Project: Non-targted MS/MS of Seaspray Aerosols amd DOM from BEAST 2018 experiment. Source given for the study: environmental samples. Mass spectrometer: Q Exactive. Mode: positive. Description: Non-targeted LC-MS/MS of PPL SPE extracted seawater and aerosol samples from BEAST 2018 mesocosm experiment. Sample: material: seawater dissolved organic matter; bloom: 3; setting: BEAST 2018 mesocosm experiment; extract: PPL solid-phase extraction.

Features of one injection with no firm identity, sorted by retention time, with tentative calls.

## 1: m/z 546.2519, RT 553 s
89.0590,10 C4H9O2+;
95.0851,5 C7H11+;
104.1064,6 C5H14NO+;
117.0540,4 C5H9O3+;
133.0851,7 C6H13O3+;
149.0697,9 C8H9N2O+;
167.0804,20 C8H11N2O2+;
175.0490,18 C9H7N2O2+;
193.0595,100 C9H9N2O3+;
203.1166,4;
211.0698,13 C9H11N2O4+;
211.2048,6 C14H27O+;
221.1272,16 C12H17N2O2+;
247.1061,46 C13H15N2O3+;
265.1169,26 C13H17N2O4+;
285.2401,19;
413.1797,21 C21H25N4O5+;
529.2258,10 C26H33N4O8+
Interpretation: C26H36N5O8+; most likely C26H32N4O8 as [M+NH4]+. No structure assigned. Class: Benzene and substituted derivatives. (p = 0.82)

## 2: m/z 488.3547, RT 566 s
83.0851,4;
86.0960,4;
87.0435,4;
89.0592,8;
103.0384,4;
104.1063,100;
121.0639,3;
132.1010,20;
133.0640,3;
133.0851,6;
147.0796,5 C10H11O+;
488.3553,85 precursor
Interpretation: The ion is C26H50NO7+. Class: Phenol ethers. A better scan would help confirm this. (p = 0.97)

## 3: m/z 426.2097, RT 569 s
81.0695,5 C6H9+;
85.1009,4;
87.0800,4 C5H11O+;
95.0848,6 C7H11+;
97.0643,7 C6H9O+;
109.1005,9 C8H13+;
115.0746,34 C6H11O2+;
123.1161,3;
129.0901,74 C7H13O2+;
155.0092,6;
211.2040,3;
254.2470,8;
285.2408,100
Interpretation: C21H32NO8+; most likely C21H28O8 as [M+NH4]+. No structure assigned. Another ion of the same compound would help confirm this. (p = 0.79)

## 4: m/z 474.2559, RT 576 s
87.0435,17 C4H7O2+;
89.0591,39 C4H9O2+;
95.0847,5 C7H11+;
120.9653,12;
131.0694,10 C6H11O3+;
133.0639,13 C9H9O+;
133.0849,34 C6H13O3+;
135.0793,7 C9H11O+;
147.0795,5 C10H11O+;
161.0947,6 C11H13O+;
195.0014,9 C3H9NaO6P+;
236.1476,9;
289.2145,8 C19H29O2+;
311.2560,30 C19H35O3+;
351.2477,5 C19H36NaO4+;
413.2032,26 C19H35NaO6P+;
431.2140,100 C19H37NaO7P+;
439.3036,11
Interpretation: A weak lead: LPE 16:1, C21H42NO7P, [M+Na]+. (p = 0.53)

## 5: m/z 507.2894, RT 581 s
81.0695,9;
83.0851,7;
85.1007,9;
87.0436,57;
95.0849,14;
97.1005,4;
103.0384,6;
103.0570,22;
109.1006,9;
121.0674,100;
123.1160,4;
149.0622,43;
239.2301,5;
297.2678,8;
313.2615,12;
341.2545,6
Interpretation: Tentative composition C26H44NaO8+. Another ion of the same compound would help confirm this.

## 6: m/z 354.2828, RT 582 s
87.0436,10 C4H7O2+;
97.0642,17 C6H9O+;
97.1006,10 C7H13+;
98.0677,6;
103.0747,100 C5H11O2+;
111.1161,12 C8H15+;
112.1195,7;
117.0539,21 C5H9O3+;
118.0572,6;
121.0640,6 C8H9O+;
121.1004,8 C9H13+;
122.1036,6;
139.1109,34 C9H15O+;
140.1142,27;
171.1369,32 C10H19O2+;
172.1403,29;
273.2202,8;
319.1885,8
Interpretation: Tentative composition C17H40NO6+. The call may need more than this one scan. (p = 0.60).
Possible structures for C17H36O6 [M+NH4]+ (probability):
CCOCC(C)OCC(C)OCC(C)OCC(C)OCC(C)O 9%
CCOC(C)COC(C)COC(C)COC(C)COC(C)CO 3%
other 88%

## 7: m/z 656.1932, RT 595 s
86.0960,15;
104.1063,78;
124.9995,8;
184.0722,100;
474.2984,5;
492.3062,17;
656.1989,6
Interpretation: Fragments with one fitting formula: 104.1063 C5H14NO+, 86.0960 C5H12N+. Often a marker: 104.1063 (choline); isomers are possible.

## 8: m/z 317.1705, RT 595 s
76.0390,31;
83.0852,14 C6H11+;
95.0847,19 C7H11+;
107.0848,23 C8H11+;
109.1005,18 C8H13+;
119.0846,14 C9H11+;
121.1003,17 C9H13+;
135.0795,21 C9H11O+;
135.1160,15 C10H15+;
147.0795,17 C10H11O+;
149.0954,15 C10H13O+;
163.0742,14 C10H11O2+;
215.1418,16;
271.2042,34;
299.1622,15;
299.1985,19;
299.2383,17;
317.1711,100 precursor
Interpretation: Tentative composition C12H30O7P+. Another ion of the same compound would help confirm this. (p = 0.63)

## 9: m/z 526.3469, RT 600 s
81.0695,4 C6H9+;
83.0851,5 C6H11+;
85.1006,3;
95.0850,4 C7H11+;
97.1008,5 C7H13+;
109.1006,3;
111.1165,4 C8H15+;
117.0539,100 C5H9O3+;
336.3241,32 C22H42NO+;
367.3184,88 C23H43O3+
Interpretation: A weak lead: LPE 20:0;O, C25H52NO8P, [M+H]+. (p = 0.76)

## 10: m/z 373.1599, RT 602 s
95.0848,9 C7H11+;
105.0694,9 C8H9+;
131.0851,11 C10H11+;
133.1002,58 C10H13+;
143.0846,7 C11H11+;
145.1004,10 C11H13+;
157.0614,23 C9H10NaO+;
157.1003,9 C12H13+;
159.1158,10 C12H15+;
173.1318,9 C13H17+;
185.1316,17 C14H17+;
199.1104,7 C14H15O+;
245.1526,13 C16H21O2+;
246.1598,9 C16H22O2+•;
273.1079,8 C14H18NaO4+;
275.1239,7 C14H20NaO4+;
355.1873,7;
373.1584,100 precursor
Interpretation: Tentative composition C19H26NaO6+. (p = 0.80)

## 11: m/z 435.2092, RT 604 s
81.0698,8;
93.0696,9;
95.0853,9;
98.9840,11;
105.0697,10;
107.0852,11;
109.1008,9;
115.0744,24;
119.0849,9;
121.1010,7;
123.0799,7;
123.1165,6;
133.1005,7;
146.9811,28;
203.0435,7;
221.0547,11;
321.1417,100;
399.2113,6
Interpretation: Candidate ion formulas, none certain: C18H37NaO8P+ (score 0.41, explains 88%). Fragments with one fitting formula: 133.1005 C10H13+, 123.1165 C9H15+, 123.0799 C8H11O+, 119.0849 C9H11+, 115.0744 C6H11O2+, 109.1008 C8H13+, 107.0852 C8H11+, 105.0697 C8H9+, 95.0853 C7H11+, 93.0696 C7H9+, 81.0698 C6H9+.

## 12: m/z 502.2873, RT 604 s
81.0696,4;
87.0438,4 C4H7O2+;
89.0592,52 C4H9O2+;
95.0851,3;
117.0538,17 C5H9O3+;
120.9652,10;
121.0641,4 C8H9O+;
133.0851,42 C6H13O3+;
147.0796,7 C10H11O+;
164.0075,3;
176.9917,3;
177.1111,12 C8H17O4+;
195.0018,8 C3H9NaO6P+;
209.1164,4;
339.2877,21 C21H39O3+;
379.2816,5;
441.2348,23 C21H39NaO6P+;
459.2453,100 C21H41NaO7P+
Interpretation: C23H46NNaO7P+; most likely C23H46NO7P as [M+Na]+. No structure assigned. Class: Glycerophospholipids. (p = 0.99)

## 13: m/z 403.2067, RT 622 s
81.0698,3 C6H9+;
95.0852,2 C7H11+;
97.0643,2 C6H9O+;
107.0853,2 C8H11+;
109.0641,2 C7H9O+;
109.1009,3 C8H13+;
117.0541,3 C5H9O3+;
119.0850,2 C9H11+;
121.1007,2 C9H13+;
133.1007,2 C10H13+;
147.1160,2 C11H15+;
195.0999,3 C11H15O3+;
277.1392,10 C14H22NaO4+;
357.2010,7 C20H30NaO4+;
362.2362,15;
371.2183,2;
385.2327,4;
403.2068,100 precursor
Interpretation: Tentative composition C21H32NaO6+. (p = 0.51)

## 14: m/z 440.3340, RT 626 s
83.0852,86 C6H11+;
84.0884,14;
87.0435,14 C4H7O2+;
89.0591,93;
90.0625,18;
121.0642,25 C8H9O+;
125.1317,100 C9H17+;
126.1353,29;
133.0645,14 C9H9O+;
133.0850,48;
134.0887,14;
147.0796,19 C10H11O+;
149.0224,34 C8H5O3+;
161.0952,20 C11H13O+;
165.0902,16 C10H13O2+;
175.1108,14 C12H15O+;
271.1525,45 C14H23O5+;
440.3366,29 precursor
Interpretation: Tentative composition C25H46NO5+. (p = 0.57)

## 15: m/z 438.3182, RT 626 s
83.0851,53 C6H11+;
87.0436,12 C4H7O2+;
89.0592,54;
121.0639,18 C8H9O+;
125.1317,100 C9H17+;
126.0214,8;
133.0640,9 C9H9O+;
133.0848,20;
147.0799,12 C10H11O+;
161.0955,14 C11H13O+;
177.1113,9;
183.0417,8;
205.1207,9 C13H17O2+;
227.1991,24 C14H27O2+;
271.1523,55 C14H23O5+;
297.1660,11;
311.1845,12;
325.1987,8 C18H29O5+
Interpretation: Tentative composition C25H44NO5+. (p = 0.62)

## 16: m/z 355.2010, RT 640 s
81.0696,7 C6H9+;
85.1007,16 C6H13+;
95.0850,9 C7H11+;
107.0847,5 C8H11+;
109.1006,6 C8H13+;
119.0846,4 C9H11+;
121.1006,5 C9H13+;
135.1164,4 C10H15+;
175.0144,100 C6H8O4P+;
187.0139,6 C7H8O4P+;
229.0610,59 C10H14O4P+;
245.2247,5 C18H29+;
281.1877,5;
291.1935,15;
301.1542,6 C15H26O4P+;
308.8974,9;
323.1955,4;
355.1961,77
Interpretation: C19H32O4P+; most likely C19H31O4P as [M+H]+. No structure assigned. Class: Organic phosphoric acids and derivatives. (p = 0.89)

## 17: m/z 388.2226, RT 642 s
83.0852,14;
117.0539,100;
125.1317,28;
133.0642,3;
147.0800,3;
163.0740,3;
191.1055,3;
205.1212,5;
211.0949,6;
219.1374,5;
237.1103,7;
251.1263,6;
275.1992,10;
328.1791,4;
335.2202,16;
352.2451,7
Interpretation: Fragments with one fitting formula: 125.1317 C9H17+, 117.0539 C5H9O3+, 83.0852 C6H11+.

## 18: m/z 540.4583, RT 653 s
76.0391,100 C2H6NO2+;
81.0695,13 C6H9+;
83.0851,16 C6H11+;
95.0849,14 C7H11+;
97.1006,13 C7H13+;
107.0849,7 C8H11+;
109.1004,18 C8H13+;
121.1004,16 C9H13+;
123.1161,12 C9H15+;
135.1159,17 C10H15+;
149.1316,19 C11H17+;
205.1937,13 C15H25+;
223.2043,13 C15H27O+;
252.2304,7 C16H30NO+;
278.2824,15 C19H36N+;
298.2358,79 C17H32NO3+;
312.2524,8;
316.2464,23 C17H34NO4+
Interpretation: Tentatively CC(C)CCCCCCCCCCCC(=O)OC(CCCCCCCCCC(C)C)CC(=O)NCC(=O)O or a related isomer (C32H61NO5, [M+H]+). Class: Carboxylic acids and derivatives. (p = 0.52).
Possible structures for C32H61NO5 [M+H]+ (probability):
CC(C)CCCCCCCCCCCC(=O)OC(CCCCCCCCCC(C)C)CC(=O)NCC(=O)O 36%
2-(8-pentadecanoyloxypentadecanoylamino)acetic acid, CCCCCCCCCCCCCCC(=O)OC(CCCCCCC)CCCCCCC(=O)NCC(=O)O 6%
CC(C)CCCCCCCCCCC(=O)OC(CCCCCCCCCCC(C)C)CC(=O)NCC(=O)O 4%
other 54%

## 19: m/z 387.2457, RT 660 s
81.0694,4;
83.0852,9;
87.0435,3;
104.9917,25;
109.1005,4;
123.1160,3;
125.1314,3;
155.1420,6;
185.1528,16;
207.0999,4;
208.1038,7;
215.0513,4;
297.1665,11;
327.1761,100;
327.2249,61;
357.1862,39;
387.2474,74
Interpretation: Precursor loses C2H4O2 to 327.2249. Fragments with one fitting formula: 155.1420 C10H19O+, 83.0852 C6H11+.

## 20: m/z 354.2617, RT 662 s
75.0258,5;
79.0206,11;
83.0851,4 C6H11+;
85.1007,35 C6H13+;
93.0361,16;
95.0154,26;
95.0851,6 C7H11+;
97.1005,10 C7H13+;
103.0748,14 C5H11O2+;
111.1162,7 C8H15+;
117.0539,100 C5H9O3+;
117.0719,14;
121.0643,8 C8H9O+;
131.0878,16;
151.0747,25 C9H11O2+;
211.0951,52 C11H15O4+;
313.2886,9;
331.3007,15
Interpretation: C20H36NO4+; most likely C20H32O4 as [M+NH4]+. No structure assigned. (p = 0.90)

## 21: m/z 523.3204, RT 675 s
95.0848,2 C7H11+;
109.1005,2 C8H13+;
159.0645,2 C7H11O4+;
181.0448,2;
365.2647,10 C20H38NaO4+;
381.2962,6 C21H42NaO4+;
387.2430,2;
388.7000,2;
403.2797,9 C23H40NaO4+;
426.1852,2;
455.3013,2;
463.2393,2;
463.3001,35 C25H44NaO6+;
481.2427,3;
482.2483,24;
485.3234,2;
487.3331,2;
523.3189,100 precursor
Interpretation: C27H48NaO8+; most likely C27H48O8 as [M+Na]+. No structure assigned. A better scan would help confirm this. (p = 0.92).
Possible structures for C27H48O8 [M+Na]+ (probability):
2,3-diacetyloxypropyl 12-acetyloxyoctadecanoate, CCCCCCC(CCCCCCCCCCC(=O)OCC(COC(C)=O)OC(C)=O)OC(C)=O 30%
1,3-diacetyloxypropan-2-yl 12-acetyloxyoctadecanoate, CCCCCCC(CCCCCCCCCCC(=O)OC(COC(C)=O)COC(C)=O)OC(C)=O 12%
CCCCCCCC(CCCCCCCCCC(=O)OCC(COC(C)=O)OC(C)=O)OC(C)=O 9%
2,3-diacetyloxypropyl 10-acetyloxyoctadecanoate, CCCCCCCCC(CCCCCCCCC(=O)OCC(COC(C)=O)OC(C)=O)OC(C)=O 5%
2,3-diacetyloxypropyl 3-acetyloxyoctadecanoate, CCCCCCCCCCCCCCCC(CC(=O)OCC(COC(C)=O)OC(C)=O)OC(C)=O 4%
other 40%

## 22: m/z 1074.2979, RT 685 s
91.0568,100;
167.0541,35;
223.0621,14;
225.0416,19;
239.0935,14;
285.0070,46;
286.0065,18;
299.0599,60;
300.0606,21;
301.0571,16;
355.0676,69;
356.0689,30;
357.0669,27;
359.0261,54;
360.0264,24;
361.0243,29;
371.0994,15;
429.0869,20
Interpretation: Likely siloxane background ion. (p = 0.95)

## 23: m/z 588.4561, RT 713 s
91.8681,1;
250.2652,1;
348.2484,12 C19H35NNaO3+;
395.6732,1;
588.4556,100 precursor
Interpretation: Tentative composition C34H63NNaO5+. A better scan would help confirm this. (p = 0.83).
Possible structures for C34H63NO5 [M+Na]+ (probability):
CC(C)CCCCCCCC=CCCC(=O)OC(CCCCCCCCCCCC(C)C)CC(=O)NCC(=O)O 13%
other 87%

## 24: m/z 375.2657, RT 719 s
95.0850,1 C7H11+;
105.0692,2 C8H9+;
111.1161,4 C8H15+;
181.1003,2 C14H13+;
195.1158,1 C15H15+;
205.1003,2 C16H13+;
209.1312,2 C16H17+;
221.1313,4 C17H17+;
223.1470,2 C17H19+;
231.1162,2 C18H15+;
232.1240,2;
236.1544,1;
247.1476,4 C19H19+;
249.1263,11 C18H17O+;
263.1412,3 C19H19O+;
264.1491,16 C19H20O+•;
265.1568,6 C19H21O+;
375.2661,100 precursor
Interpretation: Tentative composition C27H35O+. (p = 0.79)

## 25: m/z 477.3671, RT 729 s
122.9833,20 C2H4O4P+;
140.9938,100 C2H6O5P+;
327.1756,8;
417.2056,5;
447.2168,5
Interpretation: Tentative composition C26H54O5P+. (p = 0.59).
Possible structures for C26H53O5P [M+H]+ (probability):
2-didodecoxyphosphorylacetic acid, CCCCCCCCCCCCOP(=O)(CC(=O)O)OCCCCCCCCCCCC 10%
2-ethylhexyl 2-[bis(2-ethylhexoxy)phosphoryl]acetate, CCCCC(CC)COC(=O)CP(=O)(OCC(CC)CCCC)OCC(CC)CCCC 7%
other 83%
